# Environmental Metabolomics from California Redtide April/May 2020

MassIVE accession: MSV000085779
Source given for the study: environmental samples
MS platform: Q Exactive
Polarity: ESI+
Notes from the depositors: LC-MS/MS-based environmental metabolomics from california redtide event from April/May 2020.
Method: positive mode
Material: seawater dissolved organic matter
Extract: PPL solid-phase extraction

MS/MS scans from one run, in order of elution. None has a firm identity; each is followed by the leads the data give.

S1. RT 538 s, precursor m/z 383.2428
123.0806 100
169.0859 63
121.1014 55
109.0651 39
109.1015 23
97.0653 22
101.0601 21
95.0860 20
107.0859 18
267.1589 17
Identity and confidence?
Likely formula C21H34O6 ([M+H]+, ion C21H35O6+).
Fragment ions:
  95.0860 = C7H11+
  97.0653 = C6H9O+
  101.0601 = C5H9O2+
  107.0859 = C8H11+
  109.0651 = C7H9O+
  109.1015 = C8H13+
  169.0859 = C9H13O3+
  267.1589 = C15H23O4+

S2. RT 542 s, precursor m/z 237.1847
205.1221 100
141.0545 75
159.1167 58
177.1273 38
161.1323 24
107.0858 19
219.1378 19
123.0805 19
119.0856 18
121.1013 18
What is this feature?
Ion formula C15H25O2+; adduct and structure open.
Fragment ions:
  107.0858 = C8H11+
  119.0856 = C9H11+
  159.1167 = C12H15+
  161.1323 = C12H17+
  177.1273 = C12H17O+

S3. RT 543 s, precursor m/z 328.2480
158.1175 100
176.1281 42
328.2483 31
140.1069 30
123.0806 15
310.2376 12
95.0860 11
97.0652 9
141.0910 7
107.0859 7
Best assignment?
[M+H]+ of C18H33NO4; probably CC(C)CC1NC(=O)CCCCCCCC(C)OC(=O)CC1O or a near isomer.
Fragment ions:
  95.0860 = C7H11+
  97.0652 = C6H9O+
  107.0859 = C8H11+
  140.1069 = C8H14NO+
  141.0910 = C8H13O2+
  158.1175 = C8H16NO2+
  176.1281 = C8H18NO3+
  310.2376 = C18H32NO3+
  328.2483 = C18H34NO4+ precursor

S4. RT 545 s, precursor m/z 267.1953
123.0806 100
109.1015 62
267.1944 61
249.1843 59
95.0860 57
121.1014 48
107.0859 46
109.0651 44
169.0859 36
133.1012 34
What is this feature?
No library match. Formula: undetermined. Precursor loses H2O to 249.1843. By mass alone: 109.1015 C8H13+, 109.0651 C7H9O+, 107.0859 C8H11+, 95.0860 C7H11+.

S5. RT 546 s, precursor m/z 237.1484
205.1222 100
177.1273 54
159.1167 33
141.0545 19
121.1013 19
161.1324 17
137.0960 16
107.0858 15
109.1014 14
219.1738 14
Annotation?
Likely formula C14H20O3 ([M+H]+, ion C14H21O3+).
Fragment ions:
  107.0858 = C8H11+
  109.1014 = C8H13+
  141.0545 = C7H9O3+
  159.1167 = C12H15+
  161.1324 = C12H17+
  177.1273 = C12H17O+
  205.1222 = C13H17O2+

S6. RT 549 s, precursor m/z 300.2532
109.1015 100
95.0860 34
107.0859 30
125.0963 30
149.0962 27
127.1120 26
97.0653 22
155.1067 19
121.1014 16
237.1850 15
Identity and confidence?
Likely formula C17H30O3 ([M+NH4]+, ion C17H34NO3+).
Fragment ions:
  95.0860 = C7H11+
  97.0653 = C6H9O+
  107.0859 = C8H11+
  109.1015 = C8H13+
  125.0963 = C8H13O+
  127.1120 = C8H15O+
  155.1067 = C9H15O2+
  237.1850 = C15H25O2+

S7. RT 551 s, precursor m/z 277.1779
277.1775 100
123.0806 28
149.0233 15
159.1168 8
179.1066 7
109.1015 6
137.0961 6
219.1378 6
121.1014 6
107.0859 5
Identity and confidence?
Tentative composition C15H26NaO3+. This scan alone may not settle the call.
Fragment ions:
  107.0859 = C8H11+
  109.1015 = C8H13+
  159.1168 = C12H15+
  179.1066 = C11H15O2+
  277.1775 = C15H26NaO3+ precursor

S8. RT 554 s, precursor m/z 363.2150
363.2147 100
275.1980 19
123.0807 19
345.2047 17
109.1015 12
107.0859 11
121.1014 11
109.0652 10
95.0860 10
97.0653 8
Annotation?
Tentative composition C19H32NaO5+. Another ion of the same compound would help confirm this.
Fragment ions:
  95.0860 = C7H11+
  97.0653 = C6H9O+
  107.0859 = C8H11+
  109.0652 = C7H9O+
  109.1015 = C8H13+
  275.1980 = C16H28NaO2+
  345.2047 = C19H30NaO4+
  363.2147 = C19H32NaO5+ precursor

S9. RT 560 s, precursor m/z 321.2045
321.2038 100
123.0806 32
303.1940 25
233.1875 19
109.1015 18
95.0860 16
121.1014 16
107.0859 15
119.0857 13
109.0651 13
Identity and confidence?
Likely formula C17H30O4 ([M+Na]+, ion C17H30NaO4+). Another ion of the same compound would help confirm this.
Fragment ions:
  95.0860 = C7H11+
  107.0859 = C8H11+
  109.0651 = C7H9O+
  109.1015 = C8H13+
  119.0857 = C9H11+
  233.1875 = C14H26NaO+
  303.1940 = C17H28NaO3+
  321.2038 = C17H30NaO4+ precursor

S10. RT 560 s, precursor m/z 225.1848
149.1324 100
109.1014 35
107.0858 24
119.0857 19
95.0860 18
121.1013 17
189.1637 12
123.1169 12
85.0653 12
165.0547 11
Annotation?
Likely formula C14H24O2 ([M+H]+, ion C14H25O2+).
Fragment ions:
  85.0653 = C5H9O+
  95.0860 = C7H11+
  107.0858 = C8H11+
  109.1014 = C8H13+
  119.0857 = C9H11+
  123.1169 = C9H15+
  149.1324 = C11H17+
  189.1637 = C14H21+

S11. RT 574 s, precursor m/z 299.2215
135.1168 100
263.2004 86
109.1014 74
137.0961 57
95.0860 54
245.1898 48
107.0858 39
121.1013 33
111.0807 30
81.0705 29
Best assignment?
Ion formula C17H31O4+; adduct and structure open.
Fragment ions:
  81.0705 = C6H9+
  95.0860 = C7H11+
  107.0858 = C8H11+
  109.1014 = C8H13+
  111.0807 = C7H11O+
  245.1898 = C17H25O+
  263.2004 = C17H27O2+

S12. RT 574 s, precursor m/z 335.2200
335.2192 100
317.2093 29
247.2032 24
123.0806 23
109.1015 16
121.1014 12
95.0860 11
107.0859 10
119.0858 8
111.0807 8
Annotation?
Likely formula C18H32O4 ([M+Na]+, ion C18H32NaO4+).
Fragment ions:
  95.0860 = C7H11+
  107.0859 = C8H11+
  109.1015 = C8H13+
  111.0807 = C7H11O+
  119.0858 = C9H11+
  247.2032 = C15H28NaO+
  317.2093 = C18H30NaO3+
  335.2192 = C18H32NaO4+ precursor

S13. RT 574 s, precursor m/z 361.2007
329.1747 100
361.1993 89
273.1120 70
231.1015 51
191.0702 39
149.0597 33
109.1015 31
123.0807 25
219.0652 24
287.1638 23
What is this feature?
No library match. Formula: undetermined. Precursor loses CH4O to 329.1747. By mass alone: 109.1015 C8H13+.

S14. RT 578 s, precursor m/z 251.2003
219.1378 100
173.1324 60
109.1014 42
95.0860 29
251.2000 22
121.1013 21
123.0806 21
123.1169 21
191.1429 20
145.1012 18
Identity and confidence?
Ion formula C16H27O2+; adduct and structure open.
Fragment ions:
  95.0860 = C7H11+
  109.1014 = C8H13+
  123.1169 = C9H15+
  173.1324 = C13H17+
  191.1429 = C13H19O+
  251.2000 = C16H27O2+ precursor

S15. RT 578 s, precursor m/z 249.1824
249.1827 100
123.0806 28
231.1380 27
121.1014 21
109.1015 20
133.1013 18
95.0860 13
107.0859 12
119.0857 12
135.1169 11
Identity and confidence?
Tentative composition C14H26NaO2+.
Fragment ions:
  95.0860 = C7H11+
  107.0859 = C8H11+
  109.1015 = C8H13+
  119.0857 = C9H11+
  249.1827 = C14H26NaO2+ precursor

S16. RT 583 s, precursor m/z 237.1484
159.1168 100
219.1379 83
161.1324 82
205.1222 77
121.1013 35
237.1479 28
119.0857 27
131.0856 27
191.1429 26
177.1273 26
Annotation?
Likely formula C14H20O3 ([M+H]+, ion C14H21O3+).
Fragment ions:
  119.0857 = C9H11+
  131.0856 = C10H11+
  159.1168 = C12H15+
  161.1324 = C12H17+
  177.1273 = C12H17O+
  191.1429 = C13H19O+
  205.1222 = C13H17O2+
  219.1379 = C14H19O2+
  237.1479 = C14H21O3+ precursor

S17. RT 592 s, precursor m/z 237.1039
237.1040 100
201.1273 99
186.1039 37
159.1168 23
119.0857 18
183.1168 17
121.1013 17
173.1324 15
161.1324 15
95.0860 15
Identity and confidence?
Tentative composition C14H18ClO+.
Fragment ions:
  95.0860 = C7H11+
  119.0857 = C9H11+
  159.1168 = C12H15+
  161.1324 = C12H17+
  173.1324 = C13H17+
  183.1168 = C14H15+
  201.1273 = C14H17O+
  237.1040 = C14H18ClO+ precursor

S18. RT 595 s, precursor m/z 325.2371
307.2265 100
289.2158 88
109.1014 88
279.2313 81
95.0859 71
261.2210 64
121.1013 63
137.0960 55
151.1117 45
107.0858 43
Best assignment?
Ion formula C19H33O4+; adduct and structure open.
Fragment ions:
  95.0859 = C7H11+
  107.0858 = C8H11+
  109.1014 = C8H13+
  151.1117 = C10H15O+
  261.2210 = C18H29O+

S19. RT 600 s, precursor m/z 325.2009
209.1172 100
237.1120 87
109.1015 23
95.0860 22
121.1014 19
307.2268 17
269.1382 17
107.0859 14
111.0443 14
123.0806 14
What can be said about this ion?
Likely formula C18H28O5 ([M+H]+, ion C18H29O5+).
Fragment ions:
  95.0860 = C7H11+
  107.0859 = C8H11+
  109.1015 = C8H13+
  111.0443 = C6H7O2+
  209.1172 = C12H17O3+
  237.1120 = C13H17O4+
  269.1382 = C14H21O5+

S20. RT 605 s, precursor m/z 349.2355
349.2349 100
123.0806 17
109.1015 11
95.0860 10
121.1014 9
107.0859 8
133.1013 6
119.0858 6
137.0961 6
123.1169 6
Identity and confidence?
Tentative composition C19H34NaO4+. Another ion of the same compound would help confirm this.
Fragment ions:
  95.0860 = C7H11+
  107.0859 = C8H11+
  109.1015 = C8H13+
  119.0858 = C9H11+
  123.1169 = C9H15+
  349.2349 = C19H34NaO4+ precursor

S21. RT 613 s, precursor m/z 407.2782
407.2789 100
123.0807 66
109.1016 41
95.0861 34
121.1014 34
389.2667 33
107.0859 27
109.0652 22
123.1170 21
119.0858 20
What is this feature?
Likely formula C22H40O5 ([M+Na]+, ion C22H40NaO5+). Another ion of the same compound would help confirm this.
Fragment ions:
  95.0861 = C7H11+
  107.0859 = C8H11+
  109.0652 = C7H9O+
  109.1016 = C8H13+
  119.0858 = C9H11+
  123.1170 = C9H15+
  389.2667 = C22H38NaO4+
  407.2789 = C22H40NaO5+ precursor

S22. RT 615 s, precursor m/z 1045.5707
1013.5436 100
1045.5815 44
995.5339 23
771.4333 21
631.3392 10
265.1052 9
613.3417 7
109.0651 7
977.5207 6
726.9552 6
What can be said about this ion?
Tentative composition C54H86NaO18+.

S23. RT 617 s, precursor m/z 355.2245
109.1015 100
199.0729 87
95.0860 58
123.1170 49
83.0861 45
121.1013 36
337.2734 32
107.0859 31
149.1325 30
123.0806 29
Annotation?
Likely formula C16H35O6P ([M+H]+, ion C16H36O6P+).
Fragment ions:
  83.0861 = C6H11+
  95.0860 = C7H11+
  107.0859 = C8H11+
  109.1015 = C8H13+
  123.1170 = C9H15+
  149.1325 = C11H17+
  199.0729 = C6H16O5P+
Possible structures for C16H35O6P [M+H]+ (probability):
  CCCCOCCOP(=O)(OCCCC)OCCOCCCC (in silico), p=21%
  other, p=79%

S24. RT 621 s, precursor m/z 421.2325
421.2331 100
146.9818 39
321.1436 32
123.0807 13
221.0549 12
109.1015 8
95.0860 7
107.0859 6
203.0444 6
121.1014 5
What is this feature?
Likely Tri(butoxyethyl)phosphate, CCCCOCCOP(=O)(OCCOCCCC)OCCOCCCC (C18H39O7P, [M+Na]+). Likely class: Organic phosphoric acids and derivatives.
Fragment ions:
  95.0860 = C7H11+
  107.0859 = C8H11+
  109.1015 = C8H13+
  146.9818 = C2H5NaO4P+
  203.0444 = C6H13NaO4P+
  221.0549 = C6H15NaO5P+
  321.1436 = C12H27NaO6P+
  421.2331 = C18H39NaO7P+ precursor
Possible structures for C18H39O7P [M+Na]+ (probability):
  Tri(butoxyethyl)phosphate, CCCCOCCOP(=O)(OCCOCCCC)OCCOCCCC, p=77%
  tris(6-hydroxyhexyl) phosphate, O=P(OCCCCCCO)(OCCCCCCO)OCCCCCCO, p=7%
  tris[2-(2-methylpropoxy)ethyl] phosphate, CC(C)COCCOP(=O)(OCCOCC(C)C)OCCOCC(C)C, p=4%
  other, p=12%

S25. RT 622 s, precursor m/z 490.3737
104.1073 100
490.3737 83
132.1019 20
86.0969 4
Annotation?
[M+H]+ of C26H51NO7; probably LDGCC 16:0, CCCCCCCCCCCCCCCC(=O)OCC(O)COC(OCC[N+](C)(C)C)C(=O)[O-] or a near isomer.
Fragment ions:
  104.1073 = C5H14NO+
  132.1019 = C6H14NO2+
  490.3737 = C26H52NO7+ precursor
Possible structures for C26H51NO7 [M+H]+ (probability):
  LDGCC 16:0, CCCCCCCCCCCCCCCC(=O)OCC(O)COC(OCC[N+](C)(C)C)C(=O)[O-], p=84%
  other, p=16%

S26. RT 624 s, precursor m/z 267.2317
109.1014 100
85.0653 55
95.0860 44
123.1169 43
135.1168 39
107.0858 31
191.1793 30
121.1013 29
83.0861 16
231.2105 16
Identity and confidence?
Likely formula C17H30O2 ([M+H]+, ion C17H31O2+).
Fragment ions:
  83.0861 = C6H11+
  85.0653 = C5H9O+
  95.0860 = C7H11+
  107.0858 = C8H11+
  109.1014 = C8H13+
  123.1169 = C9H15+
  191.1793 = C14H23+
  231.2105 = C17H27+

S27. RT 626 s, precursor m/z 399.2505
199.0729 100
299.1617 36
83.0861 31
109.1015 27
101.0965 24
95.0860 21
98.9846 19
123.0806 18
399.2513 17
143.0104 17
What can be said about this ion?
Likely Tri(butoxyethyl)phosphate, CCCCOCCOP(=O)(OCCOCCCC)OCCOCCCC (C18H39O7P, [M+H]+).
Fragment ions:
  83.0861 = C6H11+
  95.0860 = C7H11+
  98.9846 = H4O4P+
  101.0965 = C6H13O+ (*CCOCCCC)
  109.1015 = C8H13+
  143.0104 = C2H8O5P+
  199.0729 = C6H16O5P+
  299.1617 = C12H28O6P+ (*OP(=O)(OCCOCCCC)OCCOCCCC)
  399.2513 = C18H40O7P+ precursor
Possible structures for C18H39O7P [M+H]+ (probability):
  Tri(butoxyethyl)phosphate, CCCCOCCOP(=O)(OCCOCCCC)OCCOCCCC, p=77%
  tris[2-(2-methylpropoxy)ethyl] phosphate, CC(C)COCCOP(=O)(OCCOCC(C)C)OCCOCC(C)C, p=3%
  tris(6-hydroxyhexyl) phosphate, O=P(OCCCCCCO)(OCCCCCCO)OCCCCCCO, p=3%
  other, p=17%

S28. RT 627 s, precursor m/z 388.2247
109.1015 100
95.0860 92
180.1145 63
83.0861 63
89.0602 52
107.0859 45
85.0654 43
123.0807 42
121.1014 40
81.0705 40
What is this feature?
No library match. Formula candidates: C19H35NO5P+ (96% of fragment height). By mass alone: 109.1015 C8H13+, 107.0859 C8H11+, 95.0860 C7H11+, 89.0602 C4H9O2+, 85.0654 C5H9O+, 83.0861 C6H11+, 81.0705 C6H9+. Commonly read as 89.0602 (polyethylene glycol unit), though other structures fit.

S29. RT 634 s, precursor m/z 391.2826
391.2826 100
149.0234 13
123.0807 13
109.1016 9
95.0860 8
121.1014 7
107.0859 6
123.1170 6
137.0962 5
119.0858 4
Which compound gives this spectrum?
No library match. Formula candidates: C22H40NaO4+ (100% of fragment height). By mass alone: 149.0234 C8H5O3+, 123.1170 C9H15+, 119.0858 C9H11+, 109.1016 C8H13+, 107.0859 C8H11+, 95.0860 C7H11+. Commonly read as 149.0234 (phthalate), though other structures fit.

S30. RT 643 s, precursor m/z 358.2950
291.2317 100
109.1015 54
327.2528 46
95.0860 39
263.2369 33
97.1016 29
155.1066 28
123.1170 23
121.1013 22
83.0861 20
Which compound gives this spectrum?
Tentatively the lipid FA 19:2;O2 methyl ester (C20H36O4, [M+NH4]+).
Fragment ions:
  83.0861 = C6H11+
  95.0860 = C7H11+
  97.1016 = C7H13+
  109.1015 = C8H13+
  123.1170 = C9H15+
  155.1066 = C9H15O2+
  263.2369 = C18H31O+
  291.2317 = C19H31O2+
